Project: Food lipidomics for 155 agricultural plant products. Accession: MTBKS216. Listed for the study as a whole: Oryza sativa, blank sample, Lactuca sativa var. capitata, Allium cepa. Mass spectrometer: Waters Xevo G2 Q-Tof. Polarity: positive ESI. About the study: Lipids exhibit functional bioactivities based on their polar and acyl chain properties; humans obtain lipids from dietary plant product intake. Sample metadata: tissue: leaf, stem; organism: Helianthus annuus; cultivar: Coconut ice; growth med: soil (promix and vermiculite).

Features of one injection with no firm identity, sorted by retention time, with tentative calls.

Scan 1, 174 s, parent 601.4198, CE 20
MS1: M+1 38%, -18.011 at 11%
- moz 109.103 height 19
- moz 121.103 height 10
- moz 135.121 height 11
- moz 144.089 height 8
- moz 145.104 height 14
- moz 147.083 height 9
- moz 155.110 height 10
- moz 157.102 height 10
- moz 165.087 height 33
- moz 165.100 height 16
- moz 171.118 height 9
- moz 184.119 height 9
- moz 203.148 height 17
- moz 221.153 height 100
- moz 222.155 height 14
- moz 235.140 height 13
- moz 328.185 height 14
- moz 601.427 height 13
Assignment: The ion is C40H57O4+. Likely class: Prenol lipids. A better scan would help confirm this. Estimated probability 0.97.
Peak assignments: 601.427 = precursor; 221.153 = C14H21O2+; 171.118 = C13H15+; 157.102 = C12H13+; 109.103 = C8H13+

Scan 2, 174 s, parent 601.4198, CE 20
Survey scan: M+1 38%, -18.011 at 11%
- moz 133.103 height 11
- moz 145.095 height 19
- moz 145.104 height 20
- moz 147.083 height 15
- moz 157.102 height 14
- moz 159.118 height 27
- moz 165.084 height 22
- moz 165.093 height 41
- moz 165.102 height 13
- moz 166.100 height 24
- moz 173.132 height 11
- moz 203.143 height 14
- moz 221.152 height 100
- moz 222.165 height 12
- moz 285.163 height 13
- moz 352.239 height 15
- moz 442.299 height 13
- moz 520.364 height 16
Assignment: Best ion formula, uncertain: C35H57N2O6+. Estimated probability 0.66.
Peak assignments: 520.364 = C30H50NO6+ (loss of C5H7N); 442.299 = C27H40NO4+ (loss of C8H17NO2); 203.143 = C14H19O+; 173.132 = C13H17+; 165.102 = C9H13N2O+; 165.093 = C10H13O2+; 159.118 = C12H15+; 157.102 = C12H13+

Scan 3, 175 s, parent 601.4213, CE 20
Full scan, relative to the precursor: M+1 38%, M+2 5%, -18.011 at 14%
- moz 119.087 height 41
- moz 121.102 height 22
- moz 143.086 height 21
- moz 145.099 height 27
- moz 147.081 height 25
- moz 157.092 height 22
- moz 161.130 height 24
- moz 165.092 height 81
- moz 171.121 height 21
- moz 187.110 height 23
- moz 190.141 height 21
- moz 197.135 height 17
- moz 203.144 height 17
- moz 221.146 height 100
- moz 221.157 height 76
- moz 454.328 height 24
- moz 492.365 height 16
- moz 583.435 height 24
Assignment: The ion is C40H57O4+. A better scan would help confirm this.

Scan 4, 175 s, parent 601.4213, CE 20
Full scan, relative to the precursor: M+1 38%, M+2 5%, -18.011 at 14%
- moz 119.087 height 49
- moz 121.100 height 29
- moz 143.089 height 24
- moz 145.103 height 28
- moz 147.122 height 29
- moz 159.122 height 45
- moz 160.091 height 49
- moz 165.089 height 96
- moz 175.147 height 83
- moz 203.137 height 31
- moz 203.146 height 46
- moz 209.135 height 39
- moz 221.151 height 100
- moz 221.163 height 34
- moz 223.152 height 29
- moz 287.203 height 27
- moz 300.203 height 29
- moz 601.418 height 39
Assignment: The ion is C40H57O4+. A better scan would help confirm this. Much of the strong signal is not assigned to this ion.

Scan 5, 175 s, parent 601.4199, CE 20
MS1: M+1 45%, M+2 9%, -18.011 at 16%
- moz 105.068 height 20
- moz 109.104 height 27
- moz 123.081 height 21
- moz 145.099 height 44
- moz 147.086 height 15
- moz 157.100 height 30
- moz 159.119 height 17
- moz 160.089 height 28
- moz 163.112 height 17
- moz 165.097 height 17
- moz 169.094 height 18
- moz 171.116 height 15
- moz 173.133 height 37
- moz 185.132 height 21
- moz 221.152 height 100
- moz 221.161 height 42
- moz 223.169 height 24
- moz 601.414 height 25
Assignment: The ion is C40H57O4+. Likely class: Prenol lipids. A better scan would help confirm this. Estimated probability 0.97.
Peak assignments: 223.169 = C14H23O2+; 221.152 = C14H21O2+; 185.132 = C14H17+; 173.133 = C13H17+; 171.116 = C13H15+; 163.112 = C11H15O+; 159.119 = C12H15+; 157.100 = C12H13+; 123.081 = C8H11O+

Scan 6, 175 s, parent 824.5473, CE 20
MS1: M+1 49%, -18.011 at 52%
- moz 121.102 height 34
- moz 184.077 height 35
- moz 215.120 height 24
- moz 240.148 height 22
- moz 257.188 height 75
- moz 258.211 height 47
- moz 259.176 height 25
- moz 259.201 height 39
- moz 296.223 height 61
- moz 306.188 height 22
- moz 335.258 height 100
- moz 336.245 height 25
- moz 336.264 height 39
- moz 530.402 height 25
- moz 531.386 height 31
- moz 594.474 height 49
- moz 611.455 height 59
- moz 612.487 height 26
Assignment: By mass alone: 121.102 C9H13+.

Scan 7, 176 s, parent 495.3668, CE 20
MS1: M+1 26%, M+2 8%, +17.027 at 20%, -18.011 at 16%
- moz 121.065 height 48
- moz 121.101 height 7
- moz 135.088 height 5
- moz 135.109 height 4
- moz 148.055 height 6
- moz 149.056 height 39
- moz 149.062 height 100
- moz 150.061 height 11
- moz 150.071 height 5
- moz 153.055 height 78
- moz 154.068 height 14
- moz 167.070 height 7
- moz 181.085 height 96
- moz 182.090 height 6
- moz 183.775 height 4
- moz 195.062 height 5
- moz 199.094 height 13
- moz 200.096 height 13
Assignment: Likely formula C29H50O6 ([M+H]+, ion C29H51O6+). Likely class: Fatty Acyls. Estimated probability 0.92.
Structure candidates for C29H50O6 [M+H]+, most likely first: CCCCCCCC(C)CCCCCCCC(O)CC(=O)OCCCc1cc(O)c(O)c(OC)c1, p=46%; CCCCCCCCCCCCCCCCC(O)CC(=O)OCCCc1cc(O)c(O)c(OC)c1 (in silico), p=3%; something else, p=51%
Peak assignments: 181.085 = C10H13O3+; 167.070 = C9H11O3+; 153.055 = C8H9O3+; 121.101 = C9H13+; 121.065 = C8H9O+

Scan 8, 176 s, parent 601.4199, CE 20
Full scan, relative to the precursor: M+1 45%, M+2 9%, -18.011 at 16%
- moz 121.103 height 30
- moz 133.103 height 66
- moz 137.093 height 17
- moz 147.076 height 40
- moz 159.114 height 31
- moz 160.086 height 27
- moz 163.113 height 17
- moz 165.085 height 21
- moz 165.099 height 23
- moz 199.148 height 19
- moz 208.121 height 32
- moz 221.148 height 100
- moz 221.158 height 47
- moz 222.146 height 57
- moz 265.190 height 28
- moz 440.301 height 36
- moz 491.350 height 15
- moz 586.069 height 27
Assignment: The ion is C40H57O4+. A better scan would help confirm this. Much of the strong signal is not assigned to this ion.

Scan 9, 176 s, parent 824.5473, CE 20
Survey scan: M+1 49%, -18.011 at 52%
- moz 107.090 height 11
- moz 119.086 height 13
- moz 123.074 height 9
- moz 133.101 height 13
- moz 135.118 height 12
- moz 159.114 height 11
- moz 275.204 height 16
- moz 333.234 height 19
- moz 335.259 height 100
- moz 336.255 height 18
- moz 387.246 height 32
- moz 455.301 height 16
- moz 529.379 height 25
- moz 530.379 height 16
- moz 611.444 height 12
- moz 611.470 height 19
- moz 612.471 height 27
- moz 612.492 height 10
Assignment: By mass alone: 135.118 C10H15+.

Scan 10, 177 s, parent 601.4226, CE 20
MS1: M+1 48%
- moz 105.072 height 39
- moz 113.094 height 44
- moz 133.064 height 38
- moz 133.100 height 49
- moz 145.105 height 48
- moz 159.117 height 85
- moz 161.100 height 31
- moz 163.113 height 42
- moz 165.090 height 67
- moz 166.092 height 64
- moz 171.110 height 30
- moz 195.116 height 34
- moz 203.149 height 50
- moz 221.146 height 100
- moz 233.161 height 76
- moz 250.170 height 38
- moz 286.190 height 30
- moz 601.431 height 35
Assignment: Best ion formula, uncertain: C40H57O4+. A better scan would help confirm this. Much of the strong signal is not assigned to this ion.

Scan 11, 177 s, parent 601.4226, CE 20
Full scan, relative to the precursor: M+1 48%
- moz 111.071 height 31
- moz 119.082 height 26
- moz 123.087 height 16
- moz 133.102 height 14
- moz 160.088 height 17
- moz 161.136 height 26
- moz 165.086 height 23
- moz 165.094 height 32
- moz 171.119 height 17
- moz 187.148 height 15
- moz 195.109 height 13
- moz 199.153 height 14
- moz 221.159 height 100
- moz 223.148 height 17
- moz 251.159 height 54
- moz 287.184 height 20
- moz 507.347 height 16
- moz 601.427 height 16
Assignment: The ion is C40H57O4+. A better scan would help confirm this. Much of the strong signal is not assigned to this ion.

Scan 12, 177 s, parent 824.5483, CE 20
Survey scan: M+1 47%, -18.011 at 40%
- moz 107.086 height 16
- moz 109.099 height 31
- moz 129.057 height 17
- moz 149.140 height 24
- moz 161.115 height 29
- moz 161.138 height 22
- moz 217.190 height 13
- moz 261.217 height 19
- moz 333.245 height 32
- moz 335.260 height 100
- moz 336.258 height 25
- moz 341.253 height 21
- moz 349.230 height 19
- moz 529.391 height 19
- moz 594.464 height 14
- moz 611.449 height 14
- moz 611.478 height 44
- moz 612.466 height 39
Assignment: By mass alone: 149.140 C5H17N4O+, 107.086 C8H11+.

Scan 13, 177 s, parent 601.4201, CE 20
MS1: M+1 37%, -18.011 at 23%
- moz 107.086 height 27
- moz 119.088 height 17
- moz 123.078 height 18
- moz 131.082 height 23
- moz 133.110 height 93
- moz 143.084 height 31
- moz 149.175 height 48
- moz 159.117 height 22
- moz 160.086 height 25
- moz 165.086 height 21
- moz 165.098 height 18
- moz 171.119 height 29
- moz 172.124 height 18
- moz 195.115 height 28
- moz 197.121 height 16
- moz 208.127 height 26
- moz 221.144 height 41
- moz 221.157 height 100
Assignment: The ion is C40H57O4+. A better scan would help confirm this. Much of the strong signal is not assigned to this ion.

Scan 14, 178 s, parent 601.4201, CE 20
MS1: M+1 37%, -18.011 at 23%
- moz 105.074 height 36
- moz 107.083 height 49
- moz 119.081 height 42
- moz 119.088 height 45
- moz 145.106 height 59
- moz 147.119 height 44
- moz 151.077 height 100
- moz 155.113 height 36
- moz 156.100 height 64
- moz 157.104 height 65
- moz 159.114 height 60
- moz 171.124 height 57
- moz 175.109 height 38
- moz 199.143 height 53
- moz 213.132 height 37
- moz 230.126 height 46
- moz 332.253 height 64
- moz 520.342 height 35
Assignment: Best ion formula, uncertain: C35H57N2O6+. Estimated probability 0.66.
Peak assignments: 520.342 = C33H46NO4+ (loss of C2H11NO2); 199.143 = C10H19N2O2+; 175.109 = C7H15N2O3+; 159.114 = C7H15N2O2+; 151.077 = C9H11O2+; 147.119 = C11H15+; 119.081 = C4H11N2O2+

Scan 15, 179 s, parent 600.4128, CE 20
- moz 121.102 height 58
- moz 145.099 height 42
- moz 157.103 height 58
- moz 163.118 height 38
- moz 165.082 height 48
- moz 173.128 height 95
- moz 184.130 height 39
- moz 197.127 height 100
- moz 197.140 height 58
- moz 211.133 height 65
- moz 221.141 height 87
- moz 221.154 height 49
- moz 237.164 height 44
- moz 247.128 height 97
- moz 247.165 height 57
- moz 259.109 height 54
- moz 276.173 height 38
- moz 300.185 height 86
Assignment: By mass alone: 121.102 C9H13+.

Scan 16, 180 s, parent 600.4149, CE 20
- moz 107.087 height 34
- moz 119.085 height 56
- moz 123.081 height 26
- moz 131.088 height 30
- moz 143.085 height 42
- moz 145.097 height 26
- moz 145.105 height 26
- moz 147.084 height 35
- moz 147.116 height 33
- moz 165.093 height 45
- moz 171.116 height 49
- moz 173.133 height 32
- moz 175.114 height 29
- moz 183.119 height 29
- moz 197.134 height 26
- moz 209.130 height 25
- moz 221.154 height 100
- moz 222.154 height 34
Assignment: By mass alone: 107.087 C8H11+.

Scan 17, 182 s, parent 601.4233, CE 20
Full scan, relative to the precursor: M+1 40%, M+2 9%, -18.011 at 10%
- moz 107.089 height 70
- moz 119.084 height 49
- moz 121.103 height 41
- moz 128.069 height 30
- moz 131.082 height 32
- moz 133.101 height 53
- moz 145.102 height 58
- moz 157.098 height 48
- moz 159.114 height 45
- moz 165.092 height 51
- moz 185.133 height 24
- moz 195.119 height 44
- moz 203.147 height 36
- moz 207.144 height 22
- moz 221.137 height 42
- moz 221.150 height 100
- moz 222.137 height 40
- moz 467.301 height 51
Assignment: Best ion formula, uncertain: C40H57O4+. Much of the strong signal is not assigned to this ion.

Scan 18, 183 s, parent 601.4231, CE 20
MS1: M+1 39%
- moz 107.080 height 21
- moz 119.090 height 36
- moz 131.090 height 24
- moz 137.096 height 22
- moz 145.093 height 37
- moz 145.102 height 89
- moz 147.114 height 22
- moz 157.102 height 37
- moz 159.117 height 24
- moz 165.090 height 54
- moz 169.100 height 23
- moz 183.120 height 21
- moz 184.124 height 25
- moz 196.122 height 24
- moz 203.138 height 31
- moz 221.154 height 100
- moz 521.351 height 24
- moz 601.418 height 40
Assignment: Best ion formula, uncertain: C40H57O4+. Much of the strong signal is not assigned to this ion.

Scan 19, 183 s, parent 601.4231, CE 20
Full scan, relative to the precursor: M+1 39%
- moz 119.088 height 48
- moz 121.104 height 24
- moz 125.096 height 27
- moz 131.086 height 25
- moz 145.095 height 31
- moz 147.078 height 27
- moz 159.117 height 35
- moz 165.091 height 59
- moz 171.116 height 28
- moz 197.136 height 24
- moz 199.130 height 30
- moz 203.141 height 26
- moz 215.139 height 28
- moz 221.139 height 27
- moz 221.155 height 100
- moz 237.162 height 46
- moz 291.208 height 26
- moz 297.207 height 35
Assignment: The ion is C40H57O4+. Likely class: Prenol lipids. A better scan would help confirm this. Estimated probability 0.96.
Peak assignments: 297.207 = C17H29O4+; 291.208 = C22H27+; 237.162 = C18H21+; 221.155 = C14H21O2+; 203.141 = C14H19O+; 171.116 = C13H15+; 165.091 = C10H13O2+; 159.117 = C12H15+; 131.086 = C10H11+; 125.096 = C8H13O+

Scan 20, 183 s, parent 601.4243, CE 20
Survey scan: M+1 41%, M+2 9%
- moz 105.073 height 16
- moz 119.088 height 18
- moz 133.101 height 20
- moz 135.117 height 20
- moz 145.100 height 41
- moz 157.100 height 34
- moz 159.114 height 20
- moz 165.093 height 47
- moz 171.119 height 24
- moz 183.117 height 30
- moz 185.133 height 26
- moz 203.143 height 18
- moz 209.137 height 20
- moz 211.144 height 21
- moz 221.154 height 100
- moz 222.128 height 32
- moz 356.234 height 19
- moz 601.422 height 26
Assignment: Best ion formula, uncertain: C40H57O4+. Likely class: Prenol lipids. Estimated probability 0.87.
Peak assignments: 601.422 = precursor; 221.154 = C14H21O2+; 203.143 = C14H19O+; 185.133 = C14H17+; 183.117 = C14H15+; 165.093 = C10H13O2+; 157.100 = C12H13+; 145.100 = C11H13+; 135.117 = C10H15+; 133.101 = C10H13+

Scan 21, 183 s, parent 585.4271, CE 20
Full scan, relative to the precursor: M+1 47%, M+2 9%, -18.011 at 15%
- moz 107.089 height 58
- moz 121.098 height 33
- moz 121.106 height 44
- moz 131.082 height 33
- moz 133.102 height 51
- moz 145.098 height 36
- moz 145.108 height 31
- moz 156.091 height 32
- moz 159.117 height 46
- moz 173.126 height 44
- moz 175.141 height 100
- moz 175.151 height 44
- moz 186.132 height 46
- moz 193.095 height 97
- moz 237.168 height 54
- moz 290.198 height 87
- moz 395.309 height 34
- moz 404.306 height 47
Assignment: The ion is C40H57O3+. A better scan would help confirm this. Much of the strong signal is not assigned to this ion.

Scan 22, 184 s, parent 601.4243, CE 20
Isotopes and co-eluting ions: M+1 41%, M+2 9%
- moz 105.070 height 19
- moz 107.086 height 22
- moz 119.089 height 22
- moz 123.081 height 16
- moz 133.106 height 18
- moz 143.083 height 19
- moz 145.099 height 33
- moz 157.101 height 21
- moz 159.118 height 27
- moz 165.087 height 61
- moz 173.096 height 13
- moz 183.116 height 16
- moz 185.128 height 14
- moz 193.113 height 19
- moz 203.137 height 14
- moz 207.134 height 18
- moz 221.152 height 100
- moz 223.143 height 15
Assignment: Best ion formula, uncertain: C40H57O4+. Likely class: Prenol lipids. Estimated probability 0.84.
Structure candidates for C40H56O4 [M+H]+, most likely first: violaxanthin, CC(C=CC=C(C)C=CC12OC1(C)CC(O)CC2(C)C)=CC=CC=C(C)C=CC=C(C)C=CC12OC1(C)CC(O)CC2(C)C, p=10%; capsorubin, CC(C=CC=C(C)C=CC(=O)C1(C)CC(O)CC1(C)C)=CC=CC=C(C)C=CC=C(C)C=CC(=O)C1(C)CC(O)CC1(C)C, p=8%; Nostoxanthin, CC(C=CC=C(C)C=CC1=C(C)CC(O)C(O)C1(C)C)=CC=CC=C(C)C=CC=C(C)C=CC1=C(C)CC(O)C(O)C1(C)C, p=8%; something else, p=74%
Peak assignments: 221.152 = C14H21O2+; 183.116 = C14H15+; 173.096 = C12H13O+; 159.118 = C12H15+; 157.101 = C12H13+; 123.081 = C8H11O+; 107.086 = C8H11+; 105.070 = C8H9+

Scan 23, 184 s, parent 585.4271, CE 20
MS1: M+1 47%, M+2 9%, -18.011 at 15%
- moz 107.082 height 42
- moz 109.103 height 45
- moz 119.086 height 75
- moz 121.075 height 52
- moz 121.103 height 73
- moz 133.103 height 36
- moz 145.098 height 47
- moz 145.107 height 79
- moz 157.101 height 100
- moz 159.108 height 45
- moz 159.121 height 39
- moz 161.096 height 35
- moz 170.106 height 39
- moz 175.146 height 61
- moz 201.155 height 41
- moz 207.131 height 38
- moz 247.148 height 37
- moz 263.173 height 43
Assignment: The ion is C40H57O3+. A better scan would help confirm this. Much of the strong signal is not assigned to this ion.

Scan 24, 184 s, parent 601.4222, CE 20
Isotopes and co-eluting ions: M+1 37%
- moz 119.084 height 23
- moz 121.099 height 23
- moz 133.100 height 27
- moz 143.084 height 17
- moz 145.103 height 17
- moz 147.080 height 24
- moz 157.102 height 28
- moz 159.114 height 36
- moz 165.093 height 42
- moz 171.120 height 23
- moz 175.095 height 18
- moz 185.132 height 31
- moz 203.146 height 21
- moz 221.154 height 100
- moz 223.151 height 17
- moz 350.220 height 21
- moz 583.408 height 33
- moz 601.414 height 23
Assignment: The ion is C40H57O4+. Likely class: Prenol lipids. A better scan would help confirm this. Estimated probability 0.98.
Peak assignments: 583.408 = C40H55O3+ (loss of H2O); 221.154 = C14H21O2+; 185.132 = C14H17+; 175.095 = C8H15O4+; 165.093 = C10H13O2+; 157.102 = C12H13+; 147.080 = C10H11O+; 145.103 = C11H13+; 143.084 = C11H11+; 133.100 = C10H13+; 119.084 = C9H11+

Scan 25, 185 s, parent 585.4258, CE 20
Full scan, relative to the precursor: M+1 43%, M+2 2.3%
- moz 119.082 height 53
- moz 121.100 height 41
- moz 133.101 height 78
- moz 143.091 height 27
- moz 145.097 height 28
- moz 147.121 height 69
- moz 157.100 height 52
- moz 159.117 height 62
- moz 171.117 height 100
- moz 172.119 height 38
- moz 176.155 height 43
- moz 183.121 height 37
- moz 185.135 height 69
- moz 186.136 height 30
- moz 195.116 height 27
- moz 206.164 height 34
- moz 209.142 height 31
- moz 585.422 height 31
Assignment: Best ion formula, uncertain: C40H57O3+. Much of the strong signal is not assigned to this ion.
